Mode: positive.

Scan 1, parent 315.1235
105.0343 [0.47] C7H5O+ | 106.0383 [0.05] | 149.0387 [0.09] | 149.0597 [1.00] C9H9O2+ | 150.0633 [0.14]
Which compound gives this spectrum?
Likely Diethylene glycol dibenzoate, O=C(OCCOCCOC(=O)c1ccccc1)c1ccccc1 or a close isomer (C18H18O5, [M+H]+). RT 621 s.
Ranked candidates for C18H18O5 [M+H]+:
  Diethylene glycol dibenzoate, O=C(OCCOCCOC(=O)c1ccccc1)c1ccccc1 42%
  other 58%

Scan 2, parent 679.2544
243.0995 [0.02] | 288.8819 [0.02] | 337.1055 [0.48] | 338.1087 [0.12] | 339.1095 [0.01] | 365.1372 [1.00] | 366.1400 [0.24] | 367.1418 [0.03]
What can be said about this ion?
Candidate ion formulas, none certain: C40H39O10+ 0.17. RT 624 s.

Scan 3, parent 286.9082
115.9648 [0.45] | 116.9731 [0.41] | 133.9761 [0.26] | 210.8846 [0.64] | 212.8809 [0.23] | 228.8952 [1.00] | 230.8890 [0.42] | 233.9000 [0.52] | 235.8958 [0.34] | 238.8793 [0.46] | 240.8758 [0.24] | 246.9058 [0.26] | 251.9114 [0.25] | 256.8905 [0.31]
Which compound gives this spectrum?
Reads as inorganic or metal-containing ion. RT 632 s.

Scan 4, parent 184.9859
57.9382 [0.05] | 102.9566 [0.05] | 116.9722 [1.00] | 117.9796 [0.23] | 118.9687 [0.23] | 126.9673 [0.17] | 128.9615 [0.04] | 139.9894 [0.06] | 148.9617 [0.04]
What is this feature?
Reads as inorganic or metal-containing ion. RT 634 s.

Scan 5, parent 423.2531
117.9793 [0.06] | 134.9863 [0.06] | 152.9963 [0.26] C3H6O5P+ | 161.9698 [0.06] | 162.9801 [0.26] C4H4O5P+ | 180.9902 [1.00] C4H6O6P+ | 181.9976 [0.08] | 199.0009 [0.14] | 421.2087 [0.07]
Best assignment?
[M+H]+ of C20H39O7P; best candidate, uncertain: dibutyl 2-dibutoxyphosphorylbutanedioate, CCCCOC(=O)CC(C(=O)OCCCC)P(=O)(OCCCC)OCCCC. A better scan would help confirm this. RT 639 s.
Ranked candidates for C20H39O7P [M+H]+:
  dibutyl 2-dibutoxyphosphorylbutanedioate, CCCCOC(=O)CC(C(=O)OCCCC)P(=O)(OCCCC)OCCCC 56%
  other 44%

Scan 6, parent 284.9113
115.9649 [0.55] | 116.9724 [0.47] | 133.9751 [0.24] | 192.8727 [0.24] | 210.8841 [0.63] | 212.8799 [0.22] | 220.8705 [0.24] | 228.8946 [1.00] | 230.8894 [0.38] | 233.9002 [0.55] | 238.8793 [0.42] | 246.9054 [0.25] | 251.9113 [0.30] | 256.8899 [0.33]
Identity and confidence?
Reads as inorganic or metal-containing ion. RT 645 s.

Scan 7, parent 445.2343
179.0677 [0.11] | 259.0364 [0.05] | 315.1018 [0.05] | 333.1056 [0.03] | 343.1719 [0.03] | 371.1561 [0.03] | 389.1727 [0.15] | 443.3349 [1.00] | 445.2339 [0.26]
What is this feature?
Ion formula probably C20H39NaO7P+. Much of the strong signal is not assigned to this ion. RT 650 s.

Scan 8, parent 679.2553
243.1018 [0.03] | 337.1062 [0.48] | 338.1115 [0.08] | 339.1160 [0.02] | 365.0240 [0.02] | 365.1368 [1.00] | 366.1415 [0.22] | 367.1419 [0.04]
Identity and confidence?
Candidate ion formulas, none certain: C33H43O15+ 0.17; C40H39O10+ 0.11; C28H43N2O17+ 0.09. RT 657 s.

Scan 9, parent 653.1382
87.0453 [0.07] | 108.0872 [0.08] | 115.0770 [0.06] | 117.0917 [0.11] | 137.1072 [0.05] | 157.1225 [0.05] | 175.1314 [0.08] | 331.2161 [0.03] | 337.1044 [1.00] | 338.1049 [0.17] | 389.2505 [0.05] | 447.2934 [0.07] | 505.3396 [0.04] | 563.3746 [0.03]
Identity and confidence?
Fragments with one fitting formula: 115.0770 C6H11O2+, 87.0453 C4H7O2+. RT 671 s.

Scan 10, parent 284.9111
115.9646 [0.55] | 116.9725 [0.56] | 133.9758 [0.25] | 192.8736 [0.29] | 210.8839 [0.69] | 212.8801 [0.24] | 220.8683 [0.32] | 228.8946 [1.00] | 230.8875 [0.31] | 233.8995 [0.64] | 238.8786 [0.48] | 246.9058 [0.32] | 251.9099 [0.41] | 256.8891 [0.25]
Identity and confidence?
Reads as inorganic or metal-containing ion. RT 677 s.

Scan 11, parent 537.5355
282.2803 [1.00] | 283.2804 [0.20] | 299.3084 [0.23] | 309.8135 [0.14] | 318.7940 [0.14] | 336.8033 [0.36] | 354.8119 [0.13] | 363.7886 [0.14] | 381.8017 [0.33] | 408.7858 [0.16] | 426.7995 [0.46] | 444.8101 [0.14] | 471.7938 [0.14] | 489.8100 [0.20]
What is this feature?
[M+H]+ of C34H68N2O2; a weak lead is N-[2-(hexadecanoylamino)ethyl]hexadecanamide, CCCCCCCCCCCCCCCC(=O)NCCNC(=O)CCCCCCCCCCCCCCC or something close to it. Much of the strong signal is not assigned to this ion. RT 683 s.

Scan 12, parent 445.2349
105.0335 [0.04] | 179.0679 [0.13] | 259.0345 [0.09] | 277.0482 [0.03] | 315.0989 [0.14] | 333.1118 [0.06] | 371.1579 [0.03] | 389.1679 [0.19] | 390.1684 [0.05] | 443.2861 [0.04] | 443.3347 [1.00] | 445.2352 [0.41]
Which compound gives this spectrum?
Ion formula probably C20H39NaO7P+. RT 687 s.

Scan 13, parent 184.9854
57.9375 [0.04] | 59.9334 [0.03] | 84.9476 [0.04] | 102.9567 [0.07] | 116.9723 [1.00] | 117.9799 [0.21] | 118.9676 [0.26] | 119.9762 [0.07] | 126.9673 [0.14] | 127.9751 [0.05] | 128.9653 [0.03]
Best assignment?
Reads as inorganic or metal-containing ion. RT 689 s.

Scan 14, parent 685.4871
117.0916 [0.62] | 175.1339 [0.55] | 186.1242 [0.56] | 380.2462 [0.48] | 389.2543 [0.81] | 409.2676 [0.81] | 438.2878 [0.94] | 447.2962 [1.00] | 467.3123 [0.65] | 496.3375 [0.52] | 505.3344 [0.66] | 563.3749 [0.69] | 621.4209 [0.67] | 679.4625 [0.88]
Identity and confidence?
No confident match or formula. RT 691 s.

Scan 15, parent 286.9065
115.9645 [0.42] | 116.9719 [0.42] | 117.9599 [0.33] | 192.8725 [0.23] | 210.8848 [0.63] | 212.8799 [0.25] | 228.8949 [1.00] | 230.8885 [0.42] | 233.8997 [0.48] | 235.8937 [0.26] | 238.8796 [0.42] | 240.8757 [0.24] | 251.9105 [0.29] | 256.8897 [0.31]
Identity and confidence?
Reads as inorganic or metal-containing ion. RT 691 s.

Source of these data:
Organism or sample type: Homo sapiens
Instrument: maXis
Study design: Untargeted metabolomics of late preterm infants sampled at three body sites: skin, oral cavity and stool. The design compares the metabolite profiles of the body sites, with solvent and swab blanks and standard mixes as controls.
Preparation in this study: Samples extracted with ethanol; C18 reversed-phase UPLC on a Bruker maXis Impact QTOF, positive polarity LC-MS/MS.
Clinical group: healthy late preterm infant
Method: C18 RP-UPLC maXis Impact positive mode
Material: oral cavity swab
Tags: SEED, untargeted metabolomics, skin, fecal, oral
